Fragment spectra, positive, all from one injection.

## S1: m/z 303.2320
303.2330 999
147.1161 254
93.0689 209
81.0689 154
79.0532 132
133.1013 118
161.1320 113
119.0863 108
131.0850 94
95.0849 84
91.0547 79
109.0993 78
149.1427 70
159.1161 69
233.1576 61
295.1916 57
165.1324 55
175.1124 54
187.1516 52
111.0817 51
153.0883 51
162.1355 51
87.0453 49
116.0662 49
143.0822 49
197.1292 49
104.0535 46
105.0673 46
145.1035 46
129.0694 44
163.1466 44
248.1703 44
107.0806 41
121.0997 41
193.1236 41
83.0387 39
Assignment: Low-mass fragments fit 161.1320 C12H17+, 159.1161 C12H15+, 147.1161 C11H15+, 133.1013 C10H13+, 131.0850 C10H11+, 129.0694 C10H9+, 95.0849 C7H11+. RT 372 s.

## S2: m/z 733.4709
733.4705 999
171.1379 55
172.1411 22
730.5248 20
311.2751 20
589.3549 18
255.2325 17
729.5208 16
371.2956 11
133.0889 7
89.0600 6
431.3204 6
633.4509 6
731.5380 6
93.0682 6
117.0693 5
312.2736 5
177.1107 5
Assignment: Likely formula C36H70O13 ([M+Na]+, ion C36H70NaO13+). RT 374 s.

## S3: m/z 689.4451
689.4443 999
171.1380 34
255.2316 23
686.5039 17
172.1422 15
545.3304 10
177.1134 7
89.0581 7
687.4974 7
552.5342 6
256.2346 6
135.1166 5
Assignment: Likely formula C34H66O12 ([M+Na]+, ion C34H66NaO12+). RT 377 s.

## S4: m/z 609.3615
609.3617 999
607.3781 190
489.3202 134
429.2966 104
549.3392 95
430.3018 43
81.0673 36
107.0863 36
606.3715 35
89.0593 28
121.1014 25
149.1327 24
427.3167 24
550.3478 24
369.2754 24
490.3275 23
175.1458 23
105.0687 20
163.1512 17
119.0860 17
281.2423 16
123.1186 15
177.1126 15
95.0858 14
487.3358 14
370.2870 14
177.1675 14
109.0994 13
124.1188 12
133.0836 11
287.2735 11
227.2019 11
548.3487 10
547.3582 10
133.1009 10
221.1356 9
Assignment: Mass differences fit C2H4O2 to 549.3392, C6H12O6 to 429.2966. Low-mass fragments fit 133.1009 C10H13+, 89.0593 C4H9O2+. RT 378 s.

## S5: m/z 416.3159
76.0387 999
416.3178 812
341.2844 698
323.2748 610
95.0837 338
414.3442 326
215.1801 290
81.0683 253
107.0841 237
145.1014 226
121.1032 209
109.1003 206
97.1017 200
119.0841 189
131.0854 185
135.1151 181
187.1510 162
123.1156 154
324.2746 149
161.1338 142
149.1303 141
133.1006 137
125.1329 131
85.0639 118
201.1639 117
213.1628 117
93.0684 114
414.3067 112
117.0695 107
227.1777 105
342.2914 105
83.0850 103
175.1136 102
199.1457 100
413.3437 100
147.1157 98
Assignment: Low-mass fragments fit 133.1006 C10H13+, 131.0854 C10H11+, 117.0695 C9H9+, 83.0850 C6H11+, 76.0387 C2H6NO2+. RT 379 s.

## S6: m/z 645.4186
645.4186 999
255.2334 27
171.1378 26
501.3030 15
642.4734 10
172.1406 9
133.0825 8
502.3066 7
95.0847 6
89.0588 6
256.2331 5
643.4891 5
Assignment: The ion is C32H62NaO11+. Another ion of the same compound would help confirm this. RT 380 s.

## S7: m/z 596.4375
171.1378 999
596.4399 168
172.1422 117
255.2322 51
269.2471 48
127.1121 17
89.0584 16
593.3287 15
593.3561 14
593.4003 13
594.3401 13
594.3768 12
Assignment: [M+NH4]+ of C30H58O10; best candidate, uncertain: CCCCCCCC(=O)OCCOCCOCCOCCOCCOCCOCCOC(=O)CCCCCCC. RT 382 s.
Peak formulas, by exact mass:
171.1378: C10H19O2+
269.2471: C17H33O2+
596.4399: C30H62NO10+ precursor
Candidates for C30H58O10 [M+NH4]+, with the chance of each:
CCCCCCCC(=O)OCCOCCOCCOCCOCCOCCOCCOC(=O)CCCCCCC, p=0.50
CCCCCCCCCC(=O)OCCOCCOCCOCCOCCOCCOCCOC(=O)CCCCC, p=0.22
CCCCCCCC(=O)OCCOCCOCCOCCOCCOCCOCCOC(=O)C(CC)CCCC, p=0.04
none of these, p=0.24

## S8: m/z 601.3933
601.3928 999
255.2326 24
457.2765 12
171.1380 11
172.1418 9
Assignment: The ion is C30H58NaO10+. Another ion of the same compound would help confirm this. RT 382 s.

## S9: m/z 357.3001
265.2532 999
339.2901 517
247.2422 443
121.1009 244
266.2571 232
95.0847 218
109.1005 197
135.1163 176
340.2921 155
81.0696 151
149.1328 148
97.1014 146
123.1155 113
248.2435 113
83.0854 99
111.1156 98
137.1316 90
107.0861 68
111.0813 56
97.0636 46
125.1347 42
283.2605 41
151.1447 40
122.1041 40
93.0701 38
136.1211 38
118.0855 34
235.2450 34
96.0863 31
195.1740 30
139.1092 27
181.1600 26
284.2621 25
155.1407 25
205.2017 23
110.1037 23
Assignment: The ion is C21H41O4+. A better scan would help confirm this. RT 392 s.

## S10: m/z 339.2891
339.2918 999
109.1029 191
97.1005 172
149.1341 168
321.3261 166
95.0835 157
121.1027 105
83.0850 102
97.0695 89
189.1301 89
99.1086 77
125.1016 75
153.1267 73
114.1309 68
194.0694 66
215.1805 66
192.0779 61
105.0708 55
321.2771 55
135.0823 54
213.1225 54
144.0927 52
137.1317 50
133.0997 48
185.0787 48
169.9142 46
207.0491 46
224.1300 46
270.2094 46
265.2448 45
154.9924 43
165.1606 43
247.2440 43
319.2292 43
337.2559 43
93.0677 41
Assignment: Mass differences fit H2O to 321.2771. Low-mass fragments fit 153.1267 C10H17O+, 137.1317 C10H17+, 97.1005 C7H13+, 83.0850 C6H11+. RT 392 s.

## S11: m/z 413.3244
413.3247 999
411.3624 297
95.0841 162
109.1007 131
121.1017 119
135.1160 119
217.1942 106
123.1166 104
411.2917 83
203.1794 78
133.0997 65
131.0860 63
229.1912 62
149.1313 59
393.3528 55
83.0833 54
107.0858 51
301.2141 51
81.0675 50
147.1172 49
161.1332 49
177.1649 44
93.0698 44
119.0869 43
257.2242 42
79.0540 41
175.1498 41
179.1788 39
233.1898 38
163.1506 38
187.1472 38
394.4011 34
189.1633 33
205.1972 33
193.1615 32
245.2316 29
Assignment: The ion is C22H46NaO5+. Another ion of the same compound would help confirm this. RT 394 s.

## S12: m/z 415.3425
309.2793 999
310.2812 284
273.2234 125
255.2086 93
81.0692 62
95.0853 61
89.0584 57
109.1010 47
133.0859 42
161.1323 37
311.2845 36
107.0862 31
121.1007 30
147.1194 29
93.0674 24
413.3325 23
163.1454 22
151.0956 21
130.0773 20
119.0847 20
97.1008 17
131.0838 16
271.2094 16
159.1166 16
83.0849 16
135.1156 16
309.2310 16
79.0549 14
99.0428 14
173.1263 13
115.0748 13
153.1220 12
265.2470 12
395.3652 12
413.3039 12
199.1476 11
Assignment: The ion is C24H47O5+. RT 423 s.

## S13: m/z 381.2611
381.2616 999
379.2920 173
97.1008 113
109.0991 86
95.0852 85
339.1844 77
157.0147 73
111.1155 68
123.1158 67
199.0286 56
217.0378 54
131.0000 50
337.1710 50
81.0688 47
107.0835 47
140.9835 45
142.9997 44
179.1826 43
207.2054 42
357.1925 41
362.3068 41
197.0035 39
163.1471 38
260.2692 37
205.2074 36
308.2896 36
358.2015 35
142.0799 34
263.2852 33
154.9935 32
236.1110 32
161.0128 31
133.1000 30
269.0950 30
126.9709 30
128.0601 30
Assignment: Low-mass fragments fit 163.1471 C12H19+, 97.1008 C7H13+, 95.0852 C7H11+. RT 426 s.

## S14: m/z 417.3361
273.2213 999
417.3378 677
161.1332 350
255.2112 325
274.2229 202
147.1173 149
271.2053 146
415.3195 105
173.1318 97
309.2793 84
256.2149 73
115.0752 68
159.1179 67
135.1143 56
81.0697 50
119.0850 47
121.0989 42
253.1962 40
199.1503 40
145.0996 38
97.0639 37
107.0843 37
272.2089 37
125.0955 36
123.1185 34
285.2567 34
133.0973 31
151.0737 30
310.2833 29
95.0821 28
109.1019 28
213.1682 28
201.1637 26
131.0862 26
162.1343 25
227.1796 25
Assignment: Low-mass fragments fit 173.1318 C13H17+, 115.0752 C6H11O2+, 81.0697 C6H9+. RT 428 s.

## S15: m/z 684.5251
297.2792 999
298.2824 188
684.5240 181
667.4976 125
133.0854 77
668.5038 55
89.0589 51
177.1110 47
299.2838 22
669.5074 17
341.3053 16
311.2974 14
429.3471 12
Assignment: Mass differences fit NH3 to 667.4976. Low-mass fragments fit 133.0854 C6H13O3+, 89.0589 C4H9O2+. RT 429 s.

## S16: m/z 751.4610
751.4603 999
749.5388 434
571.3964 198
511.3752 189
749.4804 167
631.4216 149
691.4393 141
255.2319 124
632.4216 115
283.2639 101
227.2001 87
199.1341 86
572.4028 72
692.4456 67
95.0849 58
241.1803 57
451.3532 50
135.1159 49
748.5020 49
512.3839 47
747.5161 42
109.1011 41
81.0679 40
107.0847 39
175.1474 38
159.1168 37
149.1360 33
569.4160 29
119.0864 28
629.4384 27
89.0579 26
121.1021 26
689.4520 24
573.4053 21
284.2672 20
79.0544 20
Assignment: Mass differences fit C6H12O6 to 571.3964. Low-mass fragments fit 159.1168 C12H15+, 135.1159 C10H15+, 109.1011 C8H13+, 95.0849 C7H11+. RT 432 s.

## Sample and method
Sample origin: Homo sapiens
Mass spectrometer: maXis
Method: RP C18 LC-MS/MS positive, maXis qTOF
Material: feces (swab extract)
Extract: 90% ethanol
Dataset: AMG 500 antibiotics 09222016
Tags: Fecal, American Gut, antibiotic
Repository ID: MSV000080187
